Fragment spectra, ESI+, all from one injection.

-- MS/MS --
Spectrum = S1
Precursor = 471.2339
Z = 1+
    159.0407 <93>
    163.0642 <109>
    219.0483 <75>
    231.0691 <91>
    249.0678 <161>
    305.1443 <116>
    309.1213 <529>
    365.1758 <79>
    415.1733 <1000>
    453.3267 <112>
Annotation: Precursor loses C4H8 to 415.1733. The ion is C27H35O7+. A better scan would help confirm this. RT 1170 s.

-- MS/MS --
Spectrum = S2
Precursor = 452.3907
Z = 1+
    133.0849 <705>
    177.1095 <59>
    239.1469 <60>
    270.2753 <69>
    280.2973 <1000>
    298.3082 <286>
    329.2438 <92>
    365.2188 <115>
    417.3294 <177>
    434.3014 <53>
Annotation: Ion formula probably C24H54NO6+. A better scan would help confirm this. RT 1274 s.

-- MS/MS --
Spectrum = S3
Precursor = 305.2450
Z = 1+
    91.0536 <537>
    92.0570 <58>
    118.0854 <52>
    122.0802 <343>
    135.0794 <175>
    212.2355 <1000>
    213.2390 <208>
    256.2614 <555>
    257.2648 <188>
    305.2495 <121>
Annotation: The ion is C20H33O2+. A better scan would help confirm this. RT 1247 s.

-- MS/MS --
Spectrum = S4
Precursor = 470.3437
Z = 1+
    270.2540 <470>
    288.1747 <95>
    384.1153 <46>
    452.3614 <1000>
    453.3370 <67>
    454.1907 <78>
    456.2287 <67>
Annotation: Ion formula probably C26H48NO6+. A better scan would help confirm this. RT 1233 s.

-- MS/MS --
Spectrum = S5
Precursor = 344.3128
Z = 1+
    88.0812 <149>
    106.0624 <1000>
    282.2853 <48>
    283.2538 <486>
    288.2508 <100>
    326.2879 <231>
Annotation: Precursor loses C4H8 to 288.2508. Likely formula C20H41NO3 ([M+H]+, ion C20H42NO3+). RT 1208 s.

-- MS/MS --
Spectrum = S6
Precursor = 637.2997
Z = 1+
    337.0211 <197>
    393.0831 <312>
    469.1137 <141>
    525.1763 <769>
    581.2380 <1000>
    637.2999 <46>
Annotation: Precursor loses C4H8 to 581.2380. [M+H]+ of C33H50O8P2; best candidate, uncertain: CC(C)(C)c1ccc(OP2(=O)OCC3(CO2)COP(=O)(Oc2ccc(C(C)(C)C)cc2C(C)(C)C)OC3)c(C(C)(C)C)c1. A better scan would help confirm this. RT 1200 s.
Ranked candidates for C33H50O8P2 [M+H]+: 0.60 CC(C)(C)c1ccc(OP2(=O)OCC3(CO2)COP(=O)(Oc2ccc(C(C)(C)C)cc2C(C)(C)C)OC3)c(C(C)(C)C)c1; 0.40 something else

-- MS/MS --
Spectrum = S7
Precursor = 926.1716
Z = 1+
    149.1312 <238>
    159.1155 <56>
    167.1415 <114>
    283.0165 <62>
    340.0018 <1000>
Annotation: Small ions: 167.1415 C11H19O+, 159.1155 C12H15+, 149.1312 C11H17+. RT 1257 s.

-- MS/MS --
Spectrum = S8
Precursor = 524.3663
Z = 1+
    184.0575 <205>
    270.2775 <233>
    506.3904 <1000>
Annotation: The ion is C26H55NO7P+. A better scan would help confirm this. Much of the strong signal is not assigned to this ion. RT 1279 s.

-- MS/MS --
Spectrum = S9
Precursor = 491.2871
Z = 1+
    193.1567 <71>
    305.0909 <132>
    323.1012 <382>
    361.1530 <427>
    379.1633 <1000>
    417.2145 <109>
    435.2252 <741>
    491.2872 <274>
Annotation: Precursor loses C4H8 to 435.2252. Main product ions: 435.2252 C24H36O5P+, 417.2145 C24H34O4P+, 379.1633 C20H28O5P+, 361.1530 C20H26O4P+, 323.1012 C16H20O5P+, 305.0909 C16H18O4P+. Likely formula C28H43O5P ([M+H]+, ion C28H44O5P+). RT 1210 s.

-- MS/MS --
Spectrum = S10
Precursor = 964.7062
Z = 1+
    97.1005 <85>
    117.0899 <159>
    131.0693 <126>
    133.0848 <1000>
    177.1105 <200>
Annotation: Likely formula C48H98O17 ([M+NH4]+, ion C48H102NO17+). Class: Organooxygen compounds. RT 1272 s.
Ranked candidates for C48H98O17 [M+NH4]+: 0.47 CCCCCCCCCCCCCCCCOCCOCCOCCOCCOCCOCCOCCOCCOCCOCCOCCOCCOCCOCCOCCOCCO; 0.53 something else

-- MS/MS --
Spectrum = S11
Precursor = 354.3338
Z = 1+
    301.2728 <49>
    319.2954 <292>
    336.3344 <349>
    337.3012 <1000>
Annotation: Ion formula probably C22H44NO2+. A better scan would help confirm this. Much of the strong signal is not assigned to this ion. RT 1267 s.

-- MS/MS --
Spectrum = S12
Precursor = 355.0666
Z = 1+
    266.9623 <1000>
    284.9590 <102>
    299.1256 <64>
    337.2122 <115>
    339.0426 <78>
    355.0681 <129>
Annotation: Reads as inorganic or metal-containing ion. RT 1179 s.

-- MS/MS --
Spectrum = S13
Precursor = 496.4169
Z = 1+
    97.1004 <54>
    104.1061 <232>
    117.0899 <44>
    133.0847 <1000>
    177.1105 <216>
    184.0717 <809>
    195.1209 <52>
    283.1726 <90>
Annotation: Small ions: 133.0847 C6H13O3+, 104.1061 C5H14NO+, 97.1004 C7H13+. Commonly read as 133.0847 (polyethylene glycol unit), 104.1061 (choline), though other structures fit. RT 1256 s.

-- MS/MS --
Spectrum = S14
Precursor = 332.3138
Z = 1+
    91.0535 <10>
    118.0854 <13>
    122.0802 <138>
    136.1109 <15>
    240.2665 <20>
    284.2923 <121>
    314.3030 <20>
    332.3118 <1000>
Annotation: Precursor loses H2O to 314.3030. Fragment formulas: 314.3030 C19H40NO2+, 284.2923 C18H38NO+, 240.2665 C16H34N+, 122.0802 C4H12NO3+. Ion formula probably C19H42NO3+. RT 1186 s.

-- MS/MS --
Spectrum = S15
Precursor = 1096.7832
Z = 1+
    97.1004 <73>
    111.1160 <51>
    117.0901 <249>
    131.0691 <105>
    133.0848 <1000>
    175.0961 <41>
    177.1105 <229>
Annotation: Assigned ions: 177.1105 C8H17O4+, 133.0848 C6H13O3+, 131.0691 C6H11O3+, 117.0901 C6H13O2+. Likely formula C54H110O20 ([M+NH4]+, ion C54H114NO20+). RT 1240 s.
Ranked candidates for C54H110O20 [M+NH4]+: 0.45 CCCCCCCCCCCCCCCCOCCOCCOCCOCCOCCOCCOCCOCCOCCOCCOCCOCCOCCOCCOCCOCCOCCOCCOCCO; 0.55 something else

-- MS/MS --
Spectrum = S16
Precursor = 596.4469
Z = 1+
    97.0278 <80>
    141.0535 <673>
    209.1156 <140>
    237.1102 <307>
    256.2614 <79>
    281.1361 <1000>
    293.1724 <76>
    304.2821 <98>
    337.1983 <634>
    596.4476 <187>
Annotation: Small ions: 141.0535 C7H9O3+, 97.0278 C5H5O2+. RT 1245 s.

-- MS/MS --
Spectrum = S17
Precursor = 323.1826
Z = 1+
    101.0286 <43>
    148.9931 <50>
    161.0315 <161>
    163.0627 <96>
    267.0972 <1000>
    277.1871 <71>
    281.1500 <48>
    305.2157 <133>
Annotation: Ion formula probably C18H27O5+. A better scan would help confirm this. Much of the strong signal is not assigned to this ion. RT 1174 s.

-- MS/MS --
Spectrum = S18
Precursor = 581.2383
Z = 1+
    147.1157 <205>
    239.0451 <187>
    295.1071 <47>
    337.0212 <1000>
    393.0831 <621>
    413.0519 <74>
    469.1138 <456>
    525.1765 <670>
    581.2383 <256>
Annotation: Precursor loses C4H8 to 525.1765. Small ions: 147.1157 C11H15+. RT 1168 s.

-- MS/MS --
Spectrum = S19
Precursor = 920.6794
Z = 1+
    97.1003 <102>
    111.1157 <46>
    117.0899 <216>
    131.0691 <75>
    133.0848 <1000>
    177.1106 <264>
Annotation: Assigned ions: 177.1106 C8H17O4+, 133.0848 C6H13O3+. Likely formula C46H94O16 ([M+NH4]+, ion C46H98NO16+). RT 1287 s.
Ranked candidates for C46H94O16 [M+NH4]+: 0.45 CCCCCCCCCCCCCCCCOCCOCCOCCOCCOCCOCCOCCOCCOCCOCCOCCOCCOCCOCCOCCO; 0.55 something else

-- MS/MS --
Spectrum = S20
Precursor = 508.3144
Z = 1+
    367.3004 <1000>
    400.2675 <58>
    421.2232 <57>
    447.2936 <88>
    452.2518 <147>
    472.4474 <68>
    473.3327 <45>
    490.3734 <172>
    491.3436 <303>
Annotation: Precursor loses C4H8 to 452.2518. Ion formula probably C28H47NO5P+. Another ion of the same compound would help confirm this. RT 1223 s.

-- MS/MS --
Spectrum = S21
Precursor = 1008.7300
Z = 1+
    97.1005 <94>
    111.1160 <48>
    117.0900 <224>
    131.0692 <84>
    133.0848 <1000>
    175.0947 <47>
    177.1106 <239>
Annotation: Fragments: 177.1106 C8H17O4+, 133.0848 C6H13O3+, 117.0900 C6H13O2+, 97.1005 C7H13+. Tentatively CCCCCCCCCCCCCCCCOCCOCCOCCOCCOCCOCCOCCOCCOCCOCCOCCOCCOCCOCCOCCOCCOCCO or a related isomer (C50H102O18, [M+NH4]+). RT 1262 s.
Ranked candidates for C50H102O18 [M+NH4]+: 0.52 CCCCCCCCCCCCCCCCOCCOCCOCCOCCOCCOCCOCCOCCOCCOCCOCCOCCOCCOCCOCCOCCOCCO; 0.48 something else

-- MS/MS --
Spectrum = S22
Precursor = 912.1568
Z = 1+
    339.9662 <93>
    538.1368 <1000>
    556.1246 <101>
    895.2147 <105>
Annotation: [M+H]+ of C27H44N7O20P3S; best candidate, uncertain: 3-Hydroxy-3-methylglutaryl-CoA, CC(O)(CC(=O)O)CC(=O)SCCNC(=O)CCNC(=O)C(O)C(C)(C)COP(=O)(O)OP(=O)(O)OCC1OC(n2cnc3c(N)ncnc32)C(O)C1OP(=O)(O)O. Class: Fatty Acyls. A better scan would help confirm this. RT 1199 s.
Ranked candidates for C27H44N7O20P3S [M+H]+: 0.57 3-Hydroxy-3-methylglutaryl-CoA, CC(O)(CC(=O)O)CC(=O)SCCNC(=O)CCNC(=O)C(O)C(C)(C)COP(=O)(O)OP(=O)(O)OCC1OC(n2cnc3c(N)ncnc32)C(O)C1OP(=O)(O)O; 0.05 3-Hydroxyadipyl-CoA, CC(C)(COP(=O)(O)OP(=O)(O)OCC1OC(n2cnc3c(N)ncnc32)C(O)C1OP(=O)(O)O)C(O)C(=O)NCCC(=O)NCCSC(=O)CC(O)CCC(=O)O; 0.38 something else

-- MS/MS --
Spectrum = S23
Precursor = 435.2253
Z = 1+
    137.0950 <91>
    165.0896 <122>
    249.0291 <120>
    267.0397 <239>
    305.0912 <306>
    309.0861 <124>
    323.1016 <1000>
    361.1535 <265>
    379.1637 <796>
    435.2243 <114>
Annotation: Precursor loses C4H8 to 379.1637. Small ions: 137.0950 C9H13O+. Tentative formulas, best first: C24H36O5P+, score 0.61. If right, neutral C24H35O5P, [M+H]+. RT 1221 s.

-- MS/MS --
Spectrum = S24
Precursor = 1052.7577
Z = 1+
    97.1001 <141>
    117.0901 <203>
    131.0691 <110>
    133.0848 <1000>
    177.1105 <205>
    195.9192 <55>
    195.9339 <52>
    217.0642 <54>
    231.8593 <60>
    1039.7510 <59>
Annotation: Assigned ions: 177.1105 C8H17O4+, 133.0848 C6H13O3+, 117.0901 C6H13O2+. Likely formula C52H106O19 ([M+NH4]+, ion C52H110NO19+). RT 1255 s.
Ranked candidates for C52H106O19 [M+NH4]+: 0.45 CCCCCCCCCCCCCCCCOCCOCCOCCOCCOCCOCCOCCOCCOCCOCCOCCOCCOCCOCCOCCOCCOCCOCCO; 0.55 something else

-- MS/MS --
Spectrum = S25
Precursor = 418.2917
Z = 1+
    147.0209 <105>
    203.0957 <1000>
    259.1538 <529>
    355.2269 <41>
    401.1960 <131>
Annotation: Ion formula probably C25H40NO4+. A better scan would help confirm this. RT 1253 s.

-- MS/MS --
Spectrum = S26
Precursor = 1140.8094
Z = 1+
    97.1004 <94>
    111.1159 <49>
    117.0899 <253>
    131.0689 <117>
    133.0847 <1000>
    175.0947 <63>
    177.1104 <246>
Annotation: Main product ions: 133.0847 C6H13O3+, 117.0899 C6H13O2+. Tentatively Polyethylene glycol cetyl ether, CCCCCCCCCCCCCCCCOCCOCCOCCOCCOCCOCCOCCOCCOCCOCCOCCOCCOCCOCCOCCOCCOCCOCCOCCOCCO or a related isomer (C56H114O21, [M+NH4]+). RT 1227 s.
Ranked candidates for C56H114O21 [M+NH4]+: 0.52 Polyethylene glycol cetyl ether, CCCCCCCCCCCCCCCCOCCOCCOCCOCCOCCOCCOCCOCCOCCOCCOCCOCCOCCOCCOCCOCCOCCOCCOCCOCCO; 0.03 CC(C)CCCCCCCCCCCCCOCCOCCOCCOCCOCCOCCOCCOCCOCCOCCOCCOCCOCCOCCOCCOCCOCCOCCOCCOCCO; 0.45 something else

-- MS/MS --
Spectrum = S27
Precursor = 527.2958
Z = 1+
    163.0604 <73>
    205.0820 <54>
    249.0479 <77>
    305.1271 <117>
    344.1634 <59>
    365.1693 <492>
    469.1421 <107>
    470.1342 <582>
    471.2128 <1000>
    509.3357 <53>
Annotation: Ion formula probably C31H43O7+. A better scan would help confirm this. Much of the strong signal is not assigned to this ion. RT 1167 s.

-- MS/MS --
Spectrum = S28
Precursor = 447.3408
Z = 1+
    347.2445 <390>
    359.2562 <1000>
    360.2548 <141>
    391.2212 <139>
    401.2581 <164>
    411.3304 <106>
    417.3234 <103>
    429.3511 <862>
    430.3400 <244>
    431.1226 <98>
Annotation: Ion formula probably C26H48NaO4+. A better scan would help confirm this. RT 1191 s.

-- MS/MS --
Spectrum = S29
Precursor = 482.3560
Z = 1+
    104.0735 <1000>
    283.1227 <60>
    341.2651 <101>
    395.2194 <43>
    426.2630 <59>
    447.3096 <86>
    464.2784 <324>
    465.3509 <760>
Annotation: The ion is C24H53NO6P+. A better scan would help confirm this. RT 1182 s.

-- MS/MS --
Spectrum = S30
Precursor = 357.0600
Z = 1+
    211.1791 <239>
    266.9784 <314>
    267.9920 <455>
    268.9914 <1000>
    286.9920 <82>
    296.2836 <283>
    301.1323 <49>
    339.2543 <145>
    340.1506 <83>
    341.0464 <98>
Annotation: Reads as inorganic or metal-containing ion. A better scan would help confirm this. RT 1187 s.

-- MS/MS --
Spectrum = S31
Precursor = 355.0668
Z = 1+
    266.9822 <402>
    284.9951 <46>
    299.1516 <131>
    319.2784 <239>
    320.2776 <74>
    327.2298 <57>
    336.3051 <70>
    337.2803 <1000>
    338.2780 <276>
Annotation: Reads as siloxane background ion. A better scan would help confirm this. RT 1243 s.

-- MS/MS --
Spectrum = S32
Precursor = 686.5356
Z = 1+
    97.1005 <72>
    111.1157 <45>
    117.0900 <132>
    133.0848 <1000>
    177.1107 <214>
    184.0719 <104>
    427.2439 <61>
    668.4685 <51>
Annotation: Likely formula C35H72O11 ([M+NH4]+, ion C35H76NO11+). Class: Organooxygen compounds. RT 1276 s.
Ranked candidates for C35H72O11 [M+NH4]+: 0.49 CCCCCCCCCCCCCCCOCCOCCOCCOCCOCCOCCOCCOCCOCCOCCO; 0.51 something else

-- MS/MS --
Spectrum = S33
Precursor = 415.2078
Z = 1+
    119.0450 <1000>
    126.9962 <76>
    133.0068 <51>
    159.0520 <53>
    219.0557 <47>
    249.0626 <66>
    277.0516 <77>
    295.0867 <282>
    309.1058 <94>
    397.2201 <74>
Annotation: The ion is C24H31O6+. A better scan would help confirm this. Much of the strong signal is not assigned to this ion. RT 1172 s.

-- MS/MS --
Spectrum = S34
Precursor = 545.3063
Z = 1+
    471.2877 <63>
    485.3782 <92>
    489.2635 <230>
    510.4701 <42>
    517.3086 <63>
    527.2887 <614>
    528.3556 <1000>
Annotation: Ion formula probably C31H45O8+. Another ion of the same compound would help confirm this. Much of the strong signal is not assigned to this ion. RT 1169 s.

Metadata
Organism: Homo sapiens
Instrument: LTQ Orbitrap Velos
Preparation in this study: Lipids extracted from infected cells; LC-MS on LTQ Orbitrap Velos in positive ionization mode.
Run details: strain: 2B4; dose: MOI 5; material: cells; treatment: icSARS-CoV delta ORF6 mutant infection; time: 24 h post-infection; method: lipidomics, positive ionization, LTQ Orbitrap Velos
Study: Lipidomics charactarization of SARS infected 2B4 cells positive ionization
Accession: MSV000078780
